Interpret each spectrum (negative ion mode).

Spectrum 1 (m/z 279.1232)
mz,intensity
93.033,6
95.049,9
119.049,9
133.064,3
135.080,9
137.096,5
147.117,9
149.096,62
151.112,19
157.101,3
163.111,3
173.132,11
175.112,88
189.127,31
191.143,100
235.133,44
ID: Likely formula C15H20O5 ([M-H]-, ion C15H19O5-).

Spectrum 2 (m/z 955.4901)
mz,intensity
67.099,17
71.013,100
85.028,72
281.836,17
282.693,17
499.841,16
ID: Tentative composition C48H75O19-.

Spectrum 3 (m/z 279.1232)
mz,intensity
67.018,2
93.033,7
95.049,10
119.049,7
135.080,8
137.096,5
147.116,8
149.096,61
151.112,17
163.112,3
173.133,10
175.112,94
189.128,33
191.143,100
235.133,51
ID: Likely formula C15H20O5 ([M-H]-, ion C15H19O5-).

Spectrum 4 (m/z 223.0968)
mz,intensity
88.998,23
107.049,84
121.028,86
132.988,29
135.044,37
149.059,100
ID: Ion formula C12H15O4-; adduct and structure open. Much of the strong signal is not assigned to this ion.

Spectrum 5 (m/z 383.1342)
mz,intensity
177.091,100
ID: Tentative composition C18H23O9-.

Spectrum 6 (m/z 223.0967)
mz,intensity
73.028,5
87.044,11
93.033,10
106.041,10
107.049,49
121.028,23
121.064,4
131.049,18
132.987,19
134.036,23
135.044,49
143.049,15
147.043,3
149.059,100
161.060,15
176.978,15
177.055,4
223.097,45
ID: Ion formula C12H15O4-; adduct and structure open.

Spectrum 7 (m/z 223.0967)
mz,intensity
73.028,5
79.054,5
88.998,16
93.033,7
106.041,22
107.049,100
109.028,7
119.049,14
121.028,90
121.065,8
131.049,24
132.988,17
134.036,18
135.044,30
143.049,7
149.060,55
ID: Ion formula C12H15O4-; adduct and structure open.

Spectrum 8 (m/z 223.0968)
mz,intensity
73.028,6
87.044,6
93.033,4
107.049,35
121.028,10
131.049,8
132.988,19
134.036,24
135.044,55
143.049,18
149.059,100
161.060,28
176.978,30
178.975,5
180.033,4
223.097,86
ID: Tentative composition C12H15O4-.

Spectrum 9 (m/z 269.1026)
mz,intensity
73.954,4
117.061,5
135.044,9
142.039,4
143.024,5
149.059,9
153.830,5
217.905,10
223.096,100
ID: Ion formula C13H17O6-; adduct and structure open.

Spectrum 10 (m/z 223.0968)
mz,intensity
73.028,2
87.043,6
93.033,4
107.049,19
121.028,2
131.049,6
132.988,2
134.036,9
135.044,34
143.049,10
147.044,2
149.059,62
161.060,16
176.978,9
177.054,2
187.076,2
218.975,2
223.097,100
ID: Ion formula C12H15O4-; adduct and structure open.

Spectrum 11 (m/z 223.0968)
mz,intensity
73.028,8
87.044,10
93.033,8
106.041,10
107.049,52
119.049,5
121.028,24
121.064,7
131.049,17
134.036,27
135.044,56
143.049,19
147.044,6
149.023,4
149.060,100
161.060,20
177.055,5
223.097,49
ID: Ion formula C12H15O4-; adduct and structure open.

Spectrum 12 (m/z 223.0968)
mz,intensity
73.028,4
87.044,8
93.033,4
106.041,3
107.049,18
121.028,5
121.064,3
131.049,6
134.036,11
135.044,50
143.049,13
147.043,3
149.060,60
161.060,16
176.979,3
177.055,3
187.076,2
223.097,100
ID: Ion formula C12H15O4-; adduct and structure open.

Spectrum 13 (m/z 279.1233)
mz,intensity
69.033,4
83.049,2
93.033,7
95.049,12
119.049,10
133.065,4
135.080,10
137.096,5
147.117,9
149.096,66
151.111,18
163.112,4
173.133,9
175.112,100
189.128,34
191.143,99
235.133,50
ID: Likely formula C15H20O5 ([M-H]-, ion C15H19O5-).

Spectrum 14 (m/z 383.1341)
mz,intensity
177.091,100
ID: Tentative composition C18H23O9-.

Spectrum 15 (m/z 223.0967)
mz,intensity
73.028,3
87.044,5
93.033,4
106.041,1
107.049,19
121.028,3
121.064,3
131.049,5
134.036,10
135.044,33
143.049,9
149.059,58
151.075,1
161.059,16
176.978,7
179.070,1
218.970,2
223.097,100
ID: Ion formula C12H15O4-; adduct and structure open.

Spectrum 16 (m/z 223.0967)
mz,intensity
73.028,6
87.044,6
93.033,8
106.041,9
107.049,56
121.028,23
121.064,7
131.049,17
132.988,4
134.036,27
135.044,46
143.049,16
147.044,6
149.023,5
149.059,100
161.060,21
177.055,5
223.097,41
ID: Ion formula C12H15O4-; adduct and structure open.

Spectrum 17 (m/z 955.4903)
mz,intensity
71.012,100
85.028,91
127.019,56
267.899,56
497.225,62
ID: Tentative composition C48H75O19-.

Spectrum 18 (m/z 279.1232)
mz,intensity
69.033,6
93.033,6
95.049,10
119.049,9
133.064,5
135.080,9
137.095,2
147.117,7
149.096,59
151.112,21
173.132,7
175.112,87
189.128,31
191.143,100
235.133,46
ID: Likely formula C15H20O5 ([M-H]-, ion C15H19O5-).

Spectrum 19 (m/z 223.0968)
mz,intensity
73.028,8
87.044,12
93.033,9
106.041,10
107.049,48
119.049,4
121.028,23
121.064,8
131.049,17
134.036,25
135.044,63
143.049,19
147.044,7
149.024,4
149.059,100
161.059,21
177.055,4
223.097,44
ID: Ion formula C12H15O4-; adduct and structure open.

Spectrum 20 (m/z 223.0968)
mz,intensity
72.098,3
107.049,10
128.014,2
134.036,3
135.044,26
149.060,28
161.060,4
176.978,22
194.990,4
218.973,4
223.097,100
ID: Tentative composition C12H15O4-.

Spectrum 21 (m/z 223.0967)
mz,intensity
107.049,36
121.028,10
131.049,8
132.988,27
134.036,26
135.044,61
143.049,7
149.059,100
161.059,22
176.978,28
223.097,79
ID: Tentative composition C12H15O4-.

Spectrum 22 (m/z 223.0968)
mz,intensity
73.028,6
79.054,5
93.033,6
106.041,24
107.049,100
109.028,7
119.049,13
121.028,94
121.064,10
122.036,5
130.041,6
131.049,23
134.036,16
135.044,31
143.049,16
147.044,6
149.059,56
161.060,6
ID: Ion formula C12H15O4-; adduct and structure open.

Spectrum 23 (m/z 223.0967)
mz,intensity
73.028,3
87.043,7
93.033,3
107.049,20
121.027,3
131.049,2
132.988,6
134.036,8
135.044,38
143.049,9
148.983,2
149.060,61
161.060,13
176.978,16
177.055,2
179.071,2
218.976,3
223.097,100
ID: Ion formula C12H15O4-; adduct and structure open.

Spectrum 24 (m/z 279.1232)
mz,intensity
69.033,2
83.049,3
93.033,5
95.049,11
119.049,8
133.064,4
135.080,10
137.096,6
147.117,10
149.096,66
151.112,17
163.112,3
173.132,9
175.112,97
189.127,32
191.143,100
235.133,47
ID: Likely formula C15H20O5 ([M-H]-, ion C15H19O5-).

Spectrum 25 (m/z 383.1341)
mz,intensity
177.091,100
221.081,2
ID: Tentative composition C18H23O9-.
